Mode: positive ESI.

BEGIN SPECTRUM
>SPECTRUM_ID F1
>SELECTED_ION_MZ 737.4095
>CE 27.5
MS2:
119.086   100% = C9H11+
489.357   80% = C30H49O5+
471.347   69% = C30H47O4+
453.335   52%
435.326   46% = C30H43O2+
127.112   29% = C8H15O+
719.400   23% = C39H59O12+ loss of H2O
171.117   22% = C13H15+
121.101   20% = C9H13+
159.117   19% = C12H15+
109.102   18% = C8H13+
107.086   18% = C8H11+
95.086   16% = C7H11+
417.313   15%
133.101   14% = C10H13+
145.101   12% = C11H13+
147.117   12% = C11H15+
225.164   12% = C17H21+
71.050   11% = C4H7O+
135.117   11% = C10H15+
173.132   11% = C13H17+
701.386   10%
END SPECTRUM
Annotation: C39H61O13+; most likely C39H60O13 as [M+H]+. No structure assigned. Estimated probability 0.84.

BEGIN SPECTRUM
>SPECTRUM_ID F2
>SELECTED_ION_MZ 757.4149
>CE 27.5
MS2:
97.029   100% = C5H5O2+
143.107   18% = C8H15O2+
69.034   15% = C4H5O+
157.050   12% = C7H9O4+
437.342   9% = C30H45O2+
107.086   9% = C8H11+
125.096   8% = C8H13O+
419.331   8% = C30H43O+
183.029   8% = C8H7O5+
109.101   7% = C8H13+
243.050   6% = C10H11O7+
141.127   6% = C9H17O+
757.404   6%
71.050   6% = C4H7O+
137.023   4% = C7H5O3+
303.071   4% = C12H15O9+
139.039   4%
165.018   4%
123.117   4%
159.117   3%
201.039   3%
95.086   3%
END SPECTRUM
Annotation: Best ion formula, uncertain: C42H61O12+. Estimated probability 0.87.

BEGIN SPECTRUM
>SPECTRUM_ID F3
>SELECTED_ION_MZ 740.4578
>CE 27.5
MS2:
127.039   100% = C6H7O3+
85.029   59% = C4H5O2+
69.034   56% = C4H5O+
109.102   37% = C8H13+
145.050   37% = C6H9O4+
421.346   34% = C30H45O+
97.029   33% = C5H5O2+
249.060   30% = C9H13O8+
439.357   28% = C30H47O2+
99.045   18% = C5H7O2+
95.086   16% = C7H11+
127.112   15% = C8H15O+
231.049   12%
185.133   11% = C14H17+
123.117   10% = C9H15+
147.117   9% = C11H15+
81.071   9% = C6H9+
145.102   9% = C11H13+
107.086   9% = C8H11+
119.086   8% = C9H11+
159.117   8% = C12H15+
105.070   8% = C8H9+
END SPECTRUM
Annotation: Best ion formula, uncertain: C39H66NO12+. Estimated probability 0.81.

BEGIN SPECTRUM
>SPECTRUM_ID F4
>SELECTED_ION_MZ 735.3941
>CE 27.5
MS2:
451.320   100% = C30H43O3+
109.102   66% = C8H13+
433.310   59% = C30H41O2+
699.373   53% = C39H55O11+ loss of 2 H2O
119.086   41% = C9H11+
81.071   32% = C6H9+
95.086   31% = C7H11+
85.029   30% = C4H5O2+
145.101   29% = C11H13+
469.332   25% = C30H45O4+
121.101   24% = C9H13+
133.101   20% = C10H13+
93.070   19% = C7H9+
107.086   19% = C8H11+
159.117   17% = C12H15+
171.117   17% = C13H15+
403.299   17% = C29H39O+
67.055   17% = C5H7+
127.039   16% = C6H7O3+
185.133   16% = C14H17+
169.101   16% = C13H13+
69.071   15% = C5H9+
END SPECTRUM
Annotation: C39H59O13+; most likely C39H58O13 as [M+H]+. No structure assigned. Estimated probability 0.81.

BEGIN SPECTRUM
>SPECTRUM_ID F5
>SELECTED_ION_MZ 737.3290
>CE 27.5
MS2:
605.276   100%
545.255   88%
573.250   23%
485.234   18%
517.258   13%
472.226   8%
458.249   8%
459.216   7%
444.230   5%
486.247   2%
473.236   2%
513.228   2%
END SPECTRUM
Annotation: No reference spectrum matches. Formula candidates: C42H50NaO10+ (92% of fragment height).

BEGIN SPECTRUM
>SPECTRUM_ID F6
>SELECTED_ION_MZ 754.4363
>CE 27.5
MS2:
453.336   100% = C30H45O3+
435.325   42% = C30H43O2+
109.102   30% = C8H13+
215.143   28% = C15H19O+
233.154   21% = C15H21O2+
187.148   21% = C14H19+
145.101   17% = C11H13+
149.060   16% = C9H9O2+
119.086   15% = C9H11+
95.086   13% = C7H11+
395.294   12%
107.086   11% = C8H11+
159.117   11% = C12H15+
105.070   11% = C8H9+
175.112   10% = C12H15O+
417.315   10%
135.044   9% = C8H7O2+
175.148   9% = C13H19+
133.065   9% = C9H9O+
81.071   8% = C6H9+
147.117   8% = C11H15+
131.086   5% = C10H11+
END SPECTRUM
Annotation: C39H64NO13+; most likely C39H60O13 as [M+NH4]+. No structure assigned. Estimated probability 0.78.

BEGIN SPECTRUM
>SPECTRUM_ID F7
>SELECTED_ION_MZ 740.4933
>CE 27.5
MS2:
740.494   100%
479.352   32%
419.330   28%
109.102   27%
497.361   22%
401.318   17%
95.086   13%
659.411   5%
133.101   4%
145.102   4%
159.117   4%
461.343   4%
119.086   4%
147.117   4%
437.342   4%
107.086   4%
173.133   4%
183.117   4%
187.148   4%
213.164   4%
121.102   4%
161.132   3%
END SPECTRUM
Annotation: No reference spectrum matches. No formula scored well. Fragments with one fitting formula: 173.133 C13H17+, 161.132 C12H17+, 159.117 C12H15+, 147.117 C11H15+, 145.102 C11H13+, 133.101 C10H13+, 121.102 C9H13+, 119.086 C9H11+, 109.102 C8H13+, 107.086 C8H11+, 95.086 C7H11+.

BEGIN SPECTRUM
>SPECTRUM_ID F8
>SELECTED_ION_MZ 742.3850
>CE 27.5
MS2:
383.243   100% = C21H35O6+
285.170   65% = C15H25O5+
193.122   65% = C12H17O2+
365.232   58% = C21H33O5+
291.195   41% = C18H27O3+
81.034   33% = C5H5O+
125.096   28% = C8H13O+
211.132   26%
81.071   26% = C6H9+
83.087   24% = C6H11+
175.112   22% = C12H15O+
273.186   21% = C18H25O2+
97.102   20% = C7H13+
123.081   20% = C8H11O+
95.050   17% = C6H7O+
163.112   17% = C11H15O+
85.029   16% = C4H5O2+
401.254   16% = C21H37O7+
93.070   14% = C7H9+
107.086   14% = C8H11+
157.101   14% = C12H13+
79.055   13% = C6H7+
END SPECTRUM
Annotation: C33H60NO17+; most likely C33H56O17 as [M+NH4]+. No structure assigned. Estimated probability 0.79.

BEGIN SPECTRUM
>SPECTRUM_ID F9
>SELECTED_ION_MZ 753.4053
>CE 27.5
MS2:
469.332   100% = C30H45O4+
109.102   84% = C8H13+
151.112   66% = C10H15O+
451.320   55% = C30H43O3+
67.055   29% = C5H7+
169.122   23% = C10H17O2+
107.086   22% = C8H11+
81.071   17% = C6H9+
133.101   17% = C10H13+
95.086   16% = C7H11+
487.340   16%
245.153   16% = C16H21O2+
433.311   14% = C30H41O2+
187.112   13% = C13H15O+
227.143   12% = C16H19O+
135.081   11% = C9H11O+
123.117   11% = C9H15+
147.117   7% = C11H15+
173.133   7% = C13H17+
121.066   7% = C8H9O+
121.102   6% = C9H13+
69.071   6% = C5H9+
END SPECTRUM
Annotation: Best ion formula, uncertain: C39H61O14+. Estimated probability 0.83.

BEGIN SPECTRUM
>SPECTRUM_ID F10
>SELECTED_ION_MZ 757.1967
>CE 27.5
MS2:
287.055   100% = C15H11O6+
177.055   40% = C10H9O3+
97.029   28% = C5H5O2+
145.029   16% = C9H5O2+
167.034   16% = C8H7O4+
291.086   14% = C15H15O6+
149.023   5% = C8H5O3+
189.091   5% = C12H13O2+
217.086   4% = C13H13O3+
199.075   4%
245.081   4%
227.070   3%
157.065   3%
93.034   3%
309.097   2%
117.034   2%
END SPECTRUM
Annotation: [M+H]+ of C36H36O18; a weak lead is COc1cc(C=CC(=O)OCC2(O)COC(OC3C(Oc4cc(O)c5c(=O)cc(-c6ccc(O)c(O)c6)oc5c4)OC(CO)C(O)C3O)C2O)ccc1O or something close to it. Likely class: Flavonoids. Estimated probability 0.51.
Candidates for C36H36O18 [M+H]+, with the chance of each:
- COc1cc(C=CC(=O)OCC2(O)COC(OC3C(Oc4cc(O)c5c(=O)cc(-c6ccc(O)c(O)c6)oc5c4)OC(CO)C(O)C3O)C2O)ccc1O 27%
- not listed 73%

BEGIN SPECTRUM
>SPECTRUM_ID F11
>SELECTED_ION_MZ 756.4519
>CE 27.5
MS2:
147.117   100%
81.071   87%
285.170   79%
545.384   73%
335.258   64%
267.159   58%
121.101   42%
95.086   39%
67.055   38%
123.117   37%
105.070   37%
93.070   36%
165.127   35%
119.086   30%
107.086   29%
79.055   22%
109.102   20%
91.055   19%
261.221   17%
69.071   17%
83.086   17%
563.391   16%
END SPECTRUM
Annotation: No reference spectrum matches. Formula candidates: C39H66NO13+ (88% of fragment height). Assuming C39H66NO13+: assigned ions: 545.384 C33H53O6+, 335.258 C21H35O3+, 285.170 C15H25O5+, 267.159 C15H23O4+, 261.221 C18H29O+, 165.127 C11H17O+, 147.117 C11H15+, 123.117 C9H15+, 121.101 C9H13+, 119.086 C9H11+, 109.102 C8H13+, 107.086 C8H11+, 105.070 C8H9+, 95.086 C7H11+, 93.070 C7H9+, 91.055 C7H7+, 83.086 C6H11+, 81.071 C6H9+, 79.055 C6H7+, 69.071 C5H9+, 67.055 C5H7+.

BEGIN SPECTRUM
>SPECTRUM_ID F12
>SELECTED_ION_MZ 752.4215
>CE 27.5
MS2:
451.321   100% = C30H43O3+
433.311   72% = C30H41O2+
109.102   58% = C8H13+
215.143   39% = C15H19O+
175.148   19% = C13H19+
107.086   17% = C8H11+
149.060   16% = C9H9O2+
119.086   16% = C9H11+
81.071   15% = C6H9+
469.331   14% = C30H45O4+
159.117   13% = C12H15+
133.101   13% = C10H13+
95.086   12% = C7H11+
105.070   12% = C8H9+
67.055   11% = C5H7+
133.065   11% = C9H9O+
121.102   11% = C9H13+
147.117   11% = C11H15+
161.132   10% = C12H17+
145.101   10% = C11H13+
187.148   10% = C14H19+
135.080   10% = C9H11O+
END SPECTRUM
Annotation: Best ion formula, uncertain: C39H62NO13+. Estimated probability 0.82.

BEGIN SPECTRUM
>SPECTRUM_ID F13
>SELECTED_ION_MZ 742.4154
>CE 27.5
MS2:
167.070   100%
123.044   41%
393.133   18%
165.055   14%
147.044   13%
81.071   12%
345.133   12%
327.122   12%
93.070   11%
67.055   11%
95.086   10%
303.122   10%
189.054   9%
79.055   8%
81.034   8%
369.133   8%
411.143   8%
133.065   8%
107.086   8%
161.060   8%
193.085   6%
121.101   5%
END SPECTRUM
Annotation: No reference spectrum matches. No formula scored well. Fragments with one fitting formula: 123.044 C7H7O2+, 121.101 C9H13+, 107.086 C8H11+, 95.086 C7H11+, 93.070 C7H9+, 81.071 C6H9+.

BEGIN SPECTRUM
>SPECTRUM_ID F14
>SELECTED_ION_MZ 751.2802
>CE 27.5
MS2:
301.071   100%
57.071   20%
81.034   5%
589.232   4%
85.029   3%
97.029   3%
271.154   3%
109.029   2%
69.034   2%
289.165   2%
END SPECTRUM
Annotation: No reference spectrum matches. Formula candidates: C36H47O17+ (67% of fragment height). Top candidate: [M+H]+ of C36H46O17. Assuming C36H47O17+: fragments: 301.071 C16H13O6+, 81.034 C5H5O+, 57.071 C4H9+.

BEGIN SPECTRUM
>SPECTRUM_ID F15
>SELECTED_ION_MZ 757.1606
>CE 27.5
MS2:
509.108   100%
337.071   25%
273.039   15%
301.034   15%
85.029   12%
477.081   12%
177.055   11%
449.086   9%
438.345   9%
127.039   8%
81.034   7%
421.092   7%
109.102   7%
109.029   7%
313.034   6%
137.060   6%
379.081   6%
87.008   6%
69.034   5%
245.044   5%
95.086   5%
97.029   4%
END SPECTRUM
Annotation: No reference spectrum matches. No formula scored well. Fragments with one fitting formula: 127.039 C6H7O3+, 109.102 C8H13+, 109.029 C6H5O2+, 87.008 C3H3O3+, 85.029 C4H5O2+.

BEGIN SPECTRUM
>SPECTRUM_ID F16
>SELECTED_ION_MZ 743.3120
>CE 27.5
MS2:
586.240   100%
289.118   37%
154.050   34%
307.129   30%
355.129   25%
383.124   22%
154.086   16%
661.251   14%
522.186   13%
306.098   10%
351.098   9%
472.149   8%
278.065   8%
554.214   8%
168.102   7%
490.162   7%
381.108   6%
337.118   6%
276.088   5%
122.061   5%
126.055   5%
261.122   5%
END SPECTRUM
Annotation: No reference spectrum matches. No formula scored well. Fragments with one fitting formula: 154.086 C8H12NO2+, 154.050 C7H8NO3+.

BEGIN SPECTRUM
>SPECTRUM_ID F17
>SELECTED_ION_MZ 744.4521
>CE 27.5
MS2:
495.347   100%
109.102   68% = C8H13+
477.336   62%
107.086   60% = C8H11+
69.034   59% = C4H5O+
119.086   56% = C9H11+
145.101   55% = C11H13+
95.086   54% = C7H11+
127.039   48% = C6H7O3+
133.101   46% = C10H13+
417.315   45%
81.071   41% = C6H9+
121.101   40% = C9H13+
97.029   37% = C5H5O2+
85.029   36% = C4H5O2+
159.117   35% = C12H15+
173.133   32% = C13H17+
171.117   31% = C13H15+
147.117   31% = C11H15+
161.132   31% = C12H17+
99.044   29% = C5H7O2+
187.148   27% = C14H19+
END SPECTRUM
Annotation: C38H66NO13+; most likely C38H62O13 as [M+NH4]+. No structure assigned. Estimated probability 0.93.

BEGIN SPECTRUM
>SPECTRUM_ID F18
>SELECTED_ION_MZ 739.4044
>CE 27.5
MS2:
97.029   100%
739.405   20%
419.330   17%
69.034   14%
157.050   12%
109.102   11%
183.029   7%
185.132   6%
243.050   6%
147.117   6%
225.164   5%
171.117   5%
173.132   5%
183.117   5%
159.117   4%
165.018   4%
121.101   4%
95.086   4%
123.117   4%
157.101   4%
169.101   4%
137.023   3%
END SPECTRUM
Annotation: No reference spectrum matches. Formula candidates: C42H59O11+ (86% of fragment height). Top candidate: [M+H]+ of C42H58O11. Assuming C42H59O11+: peaks explained: 419.330 C30H43O+, 243.050 C10H11O7+, 225.164 C17H21+, 185.132 C14H17+, 183.117 C14H15+, 183.029 C8H7O5+, 173.132 C13H17+, 171.117 C13H15+, 165.018 C8H5O4+, 159.117 C12H15+, 157.050 C7H9O4+, 147.117 C11H15+, 121.101 C9H13+, 109.102 C8H13+, 97.029 C5H5O2+, 69.034 C4H5O+.

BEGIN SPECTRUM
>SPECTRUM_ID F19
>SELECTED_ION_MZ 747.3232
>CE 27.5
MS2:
715.297   100% = C38H43N4O10+ loss of CH4O
697.287   64% = C38H41N4O9+ loss of CH6O2
595.255   38%
579.261   33%
563.231   9%
567.256   6% = C27H39N2O11+
610.275   6%
436.186   5%
578.248   5%
414.179   5%
547.234   3%
535.233   3%
665.257   3%
531.203   3%
551.262   2%
398.151   2%
441.168   2%
464.218   2%
623.247   2%
283.142   2%
521.221   2%
END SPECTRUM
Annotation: Best ion formula, uncertain: C39H47N4O11+. Estimated probability 0.58.
Candidates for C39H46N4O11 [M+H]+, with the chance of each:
- COC(=O)CCc1c(CC(=O)OC)c2cc3nc(cc4nc(cc5[nH]c(cc1[nH]2)c(CCC(=O)OC)c5CC(=O)OC)C(C)(OC)C4(C)O)C(C)(C)C3=O 15%
- COC(=O)CCc1c(CC(=O)OC)c2cc3nc(cc4nc(cc5[nH]c(cc1[nH]2)c(CCC(=O)OC)c5CC(=O)OC)C(C)(OC)C4(C)O)C(=O)C3(C)C 14%
- COC(=O)CCC1=C(CC(=O)OC)c2cc3[nH]c(cc4nc(cc5[nH]c(cc1n2)c(CCC(=O)OC)c5CC(=O)OC)C(=O)C4(C)C)C(C)(O)C3(C)OC 14%
- COC(=O)CCC1=C(CC(=O)OC)c2cc3[nH]c(cc4nc(cc5[nH]c(cc1n2)c(CCC(=O)OC)c5CC(=O)OC)C(C)(C)C4=O)C(C)(O)C3(C)OC 12%
- not listed 45%

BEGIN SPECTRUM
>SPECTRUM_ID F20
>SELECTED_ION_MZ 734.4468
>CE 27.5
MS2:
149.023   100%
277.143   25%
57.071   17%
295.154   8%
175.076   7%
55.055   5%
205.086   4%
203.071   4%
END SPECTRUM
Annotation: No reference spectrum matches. Formula candidates: C40H64NO11+ (82% of fragment height). Assuming C40H64NO11+: assigned ions: 295.154 C16H23O5+, 277.143 C16H21O4+, 175.076 C11H11O2+, 149.023 C8H5O3+, 57.071 C4H9+, 55.055 C4H7+.

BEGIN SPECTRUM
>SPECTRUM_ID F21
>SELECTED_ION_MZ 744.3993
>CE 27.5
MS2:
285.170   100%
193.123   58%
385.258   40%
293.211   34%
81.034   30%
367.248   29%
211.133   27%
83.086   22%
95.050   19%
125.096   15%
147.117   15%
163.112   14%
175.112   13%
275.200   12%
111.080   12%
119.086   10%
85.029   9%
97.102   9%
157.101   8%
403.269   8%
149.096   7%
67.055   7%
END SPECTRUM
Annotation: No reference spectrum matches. No formula scored well. Fragments with one fitting formula: 163.112 C11H15O+, 157.101 C12H13+, 149.096 C10H13O+, 147.117 C11H15+, 125.096 C8H13O+, 119.086 C9H11+, 111.080 C7H11O+, 97.102 C7H13+, 95.050 C6H7O+, 83.086 C6H11+.

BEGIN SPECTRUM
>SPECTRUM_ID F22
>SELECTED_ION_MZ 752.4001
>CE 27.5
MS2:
135.081   100% = C9H11O+
209.117   61% = C12H17O3+
567.295   20% = C33H43O8+
173.096   13% = C12H13O+
107.050   8% = C7H7O+
191.107   2%
END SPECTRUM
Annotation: C42H58NO11+; most likely C42H54O11 as [M+NH4]+. No structure assigned. Likely class: Benzene and substituted derivatives. Estimated probability 0.88.
Candidates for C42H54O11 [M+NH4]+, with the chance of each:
- CC(C)(c1ccc(OCC(O)CO)cc1)c1ccc(OCC(O)COCC(O)COc2ccc(C(C)(C)c3ccc(OCC(O)CO)cc3)cc2)cc1 (in silico) 15%
- CC(C)(c1ccc(OCC(O)CO)cc1)c1ccc(OCC(O)COC(CO)COc2ccc(C(C)(C)c3ccc(OCC(O)CO)cc3)cc2)cc1 7%
- not listed 78%

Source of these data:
Study organism: Astragalus membranaceus
MS platform: Q Exactive
Data set: Reference metabolome of Astragalus membranaceus, several tissues, redundant spectra removed
